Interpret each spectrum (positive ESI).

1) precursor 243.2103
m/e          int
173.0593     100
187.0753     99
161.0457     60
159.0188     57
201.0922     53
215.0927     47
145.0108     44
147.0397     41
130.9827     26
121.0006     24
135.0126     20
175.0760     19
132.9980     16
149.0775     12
Ion formula C18H27+; adduct and structure open. This ion alone may not settle the call. Much of the strong signal is not assigned to this ion. It comes off at 18.3 min.

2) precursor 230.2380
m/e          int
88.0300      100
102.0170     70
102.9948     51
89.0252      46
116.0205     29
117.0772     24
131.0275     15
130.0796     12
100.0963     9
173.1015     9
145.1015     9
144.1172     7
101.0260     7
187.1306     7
Unassigned. It comes off at 18.5 min.

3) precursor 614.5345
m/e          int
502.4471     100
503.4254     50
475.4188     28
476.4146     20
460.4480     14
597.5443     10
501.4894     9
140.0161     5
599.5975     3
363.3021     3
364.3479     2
Reads as inorganic or metal-containing ion. A better scan would help confirm this. (p = 0.78). It comes off at 18.5 min.

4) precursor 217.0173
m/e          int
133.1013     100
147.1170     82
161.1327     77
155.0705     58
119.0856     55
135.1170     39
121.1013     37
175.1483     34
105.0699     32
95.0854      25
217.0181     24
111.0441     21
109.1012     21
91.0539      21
Small ions: 111.0441 C6H7O2+, 91.0539 C7H7+. It comes off at 18.7 min.

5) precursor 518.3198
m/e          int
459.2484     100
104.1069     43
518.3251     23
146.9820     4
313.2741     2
Fragment formulas: 459.2484 C21H41NaO7P+, 104.1069 C5H14NO+. Likely the lipid LPC 16:0 (C24H50NO7P, [M+Na]+). (p = 0.73). It comes off at 18.8 min.

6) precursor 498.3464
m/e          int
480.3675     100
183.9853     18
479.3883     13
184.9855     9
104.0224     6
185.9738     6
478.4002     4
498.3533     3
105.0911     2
Ion formula probably C24H51NO7P+. What was isolated is the M+2 isotope of that ion. It comes off at 19.0 min.

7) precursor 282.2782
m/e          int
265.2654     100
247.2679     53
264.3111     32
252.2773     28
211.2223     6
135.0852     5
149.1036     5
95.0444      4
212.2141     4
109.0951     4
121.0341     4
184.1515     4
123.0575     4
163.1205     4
Ion formula probably C18H36NO+. Much of the strong signal is not assigned to this ion. It comes off at 19.0 min.

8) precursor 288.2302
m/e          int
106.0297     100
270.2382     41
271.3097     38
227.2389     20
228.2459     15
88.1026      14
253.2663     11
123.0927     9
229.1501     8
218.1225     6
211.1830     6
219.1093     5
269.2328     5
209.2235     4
Ion formula probably C17H31NNaO+. This ion alone may not settle the call. It comes off at 19.1 min.

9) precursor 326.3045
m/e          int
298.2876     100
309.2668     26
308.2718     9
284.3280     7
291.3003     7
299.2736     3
Ion formula probably C20H40NO2+. (p = 0.78). It comes off at 19.2 min.

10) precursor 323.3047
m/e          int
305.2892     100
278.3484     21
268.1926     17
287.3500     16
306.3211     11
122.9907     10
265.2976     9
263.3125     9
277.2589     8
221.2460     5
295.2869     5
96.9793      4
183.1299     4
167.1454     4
Ion formula probably C20H39N2O+. A better scan would help confirm this. Much of the strong signal is not assigned to this ion. It comes off at 19.2 min.

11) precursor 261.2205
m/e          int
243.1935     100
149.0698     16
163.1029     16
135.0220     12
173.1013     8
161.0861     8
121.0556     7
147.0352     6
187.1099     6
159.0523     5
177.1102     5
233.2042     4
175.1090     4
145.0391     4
Ion formula probably C18H29O+. A better scan would help confirm this. Much of the strong signal is not assigned to this ion. It comes off at 19.3 min.

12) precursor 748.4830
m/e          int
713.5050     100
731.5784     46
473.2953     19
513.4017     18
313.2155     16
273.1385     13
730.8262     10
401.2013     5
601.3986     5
Ion formula probably C38H70NO13+. A better scan would help confirm this. Much of the strong signal is not assigned to this ion. It comes off at 19.3 min.

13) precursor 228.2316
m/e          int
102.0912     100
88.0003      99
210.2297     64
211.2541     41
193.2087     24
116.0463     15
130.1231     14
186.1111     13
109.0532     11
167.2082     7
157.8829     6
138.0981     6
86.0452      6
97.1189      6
Fragment formulas: 130.1231 C7H16NO+, 102.0912 C5H12NO+. Ion formula probably C14H30NO+. Much of the strong signal is not assigned to this ion. It comes off at 19.4 min.

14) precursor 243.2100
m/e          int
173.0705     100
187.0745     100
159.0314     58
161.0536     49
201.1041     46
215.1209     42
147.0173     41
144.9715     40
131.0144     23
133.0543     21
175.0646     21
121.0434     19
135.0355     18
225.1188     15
Ion formula C18H27+; adduct and structure open. A better scan would help confirm this. Much of the strong signal is not assigned to this ion. It comes off at 19.4 min.

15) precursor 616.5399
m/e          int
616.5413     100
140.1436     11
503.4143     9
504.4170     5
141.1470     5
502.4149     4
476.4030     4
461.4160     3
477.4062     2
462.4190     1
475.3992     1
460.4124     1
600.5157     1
Reads as inorganic or metal-containing ion. A better scan would help confirm this. (p = 0.78). It comes off at 19.4 min.

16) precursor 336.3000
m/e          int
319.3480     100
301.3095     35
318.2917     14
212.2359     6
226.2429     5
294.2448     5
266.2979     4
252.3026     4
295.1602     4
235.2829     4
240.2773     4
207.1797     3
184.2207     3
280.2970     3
Ion formula probably C20H38N3O+. A better scan would help confirm this. Much of the strong signal is not assigned to this ion. It comes off at 19.4 min.

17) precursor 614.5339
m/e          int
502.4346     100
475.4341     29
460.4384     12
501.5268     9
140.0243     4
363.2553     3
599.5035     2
Ion formula probably C36H72NO6+. A better scan would help confirm this. It comes off at 19.5 min.

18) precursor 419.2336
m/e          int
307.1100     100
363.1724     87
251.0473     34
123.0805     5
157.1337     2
Tentatively CC(C)(C)c1ccc(OP(=O)(O)Oc2ccccc2C(C)(C)C)c(C(C)(C)C)c1 or a related isomer (C24H35O4P, [M+H]+). Class: Organic phosphoric acids and derivatives. (p = 0.50). It comes off at 19.5 min.
Candidates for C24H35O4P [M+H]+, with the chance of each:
CC(C)(C)c1ccc(OP(=O)(O)Oc2ccccc2C(C)(C)C)c(C(C)(C)C)c1 (13%)
CC(C)(C)c1ccc(OP(=O)(O)Oc2ccc(C(C)(C)C)cc2C(C)(C)C)cc1 (in silico) (5%)
other (82%)

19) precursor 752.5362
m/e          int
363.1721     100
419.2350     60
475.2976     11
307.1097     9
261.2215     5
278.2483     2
Ranked ion formulas (unconfirmed): C46H75NO5P+, score 0.13. It comes off at 19.5 min.

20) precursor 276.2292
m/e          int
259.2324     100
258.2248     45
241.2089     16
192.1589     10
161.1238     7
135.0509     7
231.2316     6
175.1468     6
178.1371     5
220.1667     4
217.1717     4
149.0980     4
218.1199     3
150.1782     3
Ion formula C16H31NNaO+; adduct and structure open. This ion alone may not settle the call. Much of the strong signal is not assigned to this ion. It comes off at 19.6 min.

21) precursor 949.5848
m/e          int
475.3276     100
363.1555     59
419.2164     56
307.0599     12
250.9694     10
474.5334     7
Ion formula probably C56H87O8P2+. A better scan would help confirm this. It comes off at 19.6 min.

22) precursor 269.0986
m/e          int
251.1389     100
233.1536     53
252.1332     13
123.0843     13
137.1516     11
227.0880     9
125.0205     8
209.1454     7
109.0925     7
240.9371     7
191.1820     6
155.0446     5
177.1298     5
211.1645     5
Ion formula probably C17H17OS+. A better scan would help confirm this. Much of the strong signal is not assigned to this ion. It comes off at 19.7 min.

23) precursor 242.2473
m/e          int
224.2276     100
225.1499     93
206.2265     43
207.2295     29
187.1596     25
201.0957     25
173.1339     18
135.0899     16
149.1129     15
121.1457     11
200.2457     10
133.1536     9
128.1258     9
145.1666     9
Ion formula probably C15H32NO+. Much of the strong signal is not assigned to this ion. It comes off at 19.7 min.

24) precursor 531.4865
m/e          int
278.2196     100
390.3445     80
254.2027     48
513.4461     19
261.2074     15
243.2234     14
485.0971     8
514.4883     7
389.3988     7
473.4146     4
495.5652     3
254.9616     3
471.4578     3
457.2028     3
Ion formula probably C34H63N2O2+. A better scan would help confirm this. Much of the strong signal is not assigned to this ion. It comes off at 19.7 min.

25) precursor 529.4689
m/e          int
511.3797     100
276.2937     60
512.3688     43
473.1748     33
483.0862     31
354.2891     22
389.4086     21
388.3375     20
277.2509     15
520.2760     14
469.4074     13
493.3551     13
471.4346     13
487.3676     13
Ion formula probably C32H62N2NaO2+. This ion alone may not settle the call. Much of the strong signal is not assigned to this ion. It comes off at 19.7 min.

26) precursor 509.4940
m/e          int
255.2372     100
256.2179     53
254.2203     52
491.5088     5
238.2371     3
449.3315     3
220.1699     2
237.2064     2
Ion formula probably C32H63N2O2+. What was isolated is the M+2 isotope of that ion. It comes off at 19.8 min.

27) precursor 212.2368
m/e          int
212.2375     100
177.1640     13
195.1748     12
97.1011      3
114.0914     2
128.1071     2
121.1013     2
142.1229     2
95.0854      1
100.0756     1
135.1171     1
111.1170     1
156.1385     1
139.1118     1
Small ions: 111.1170 C8H15+, 97.1011 C7H13+. It comes off at 19.8 min.

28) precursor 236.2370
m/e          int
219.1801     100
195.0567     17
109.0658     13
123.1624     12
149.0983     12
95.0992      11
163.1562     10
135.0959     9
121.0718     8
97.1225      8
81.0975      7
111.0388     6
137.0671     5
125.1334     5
Ion formula probably C16H30N+. A better scan would help confirm this. Much of the strong signal is not assigned to this ion. It comes off at 19.8 min.

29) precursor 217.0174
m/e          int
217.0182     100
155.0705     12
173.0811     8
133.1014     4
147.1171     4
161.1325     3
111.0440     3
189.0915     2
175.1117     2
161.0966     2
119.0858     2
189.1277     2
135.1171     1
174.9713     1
Small ions: 111.0440 C6H7O2+. It comes off at 19.8 min.

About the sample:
Source: Homo sapiens
Mass spectrometer: LTQ Orbitrap Velos
Material: Calu-3 2B4 cells
Treatment: MERS-CoV delta35 mutant infection
Method: lipidomics, positive mode
Time: 12 hours
Data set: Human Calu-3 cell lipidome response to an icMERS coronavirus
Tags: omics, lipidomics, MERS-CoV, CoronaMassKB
